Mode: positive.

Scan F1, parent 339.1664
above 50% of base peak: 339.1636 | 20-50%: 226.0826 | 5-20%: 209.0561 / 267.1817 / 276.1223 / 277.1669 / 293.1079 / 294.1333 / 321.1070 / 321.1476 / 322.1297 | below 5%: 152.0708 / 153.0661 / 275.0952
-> Low-mass fragments fit 153.0661 C7H9N2O2+, 152.0708 C8H10NO2+. Formula: undetermined. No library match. RT = 2.8 min

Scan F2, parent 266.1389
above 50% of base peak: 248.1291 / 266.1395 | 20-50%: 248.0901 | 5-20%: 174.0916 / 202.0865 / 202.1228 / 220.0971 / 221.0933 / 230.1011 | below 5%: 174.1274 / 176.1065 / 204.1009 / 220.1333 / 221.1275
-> Reads as calcium adduct ion (CaC11H25NO2Na+). RT = 2.9 min

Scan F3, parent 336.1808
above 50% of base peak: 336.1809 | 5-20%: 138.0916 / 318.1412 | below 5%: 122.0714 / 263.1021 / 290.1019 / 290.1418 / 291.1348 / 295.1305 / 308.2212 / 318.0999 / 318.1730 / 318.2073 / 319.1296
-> Best ion formula, uncertain: C18H26NO5+. A better scan would help confirm this. RT = 2.9 min

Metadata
Source given for the study: environmental samples
Instrument: Q Exactive
Method: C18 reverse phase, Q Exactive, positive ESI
Extract: solid phase extraction (PPL), methanol
Material: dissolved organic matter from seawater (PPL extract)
Dataset: Lab ETNP 2017 and 2018
Tags: DOM, marine metabolomes
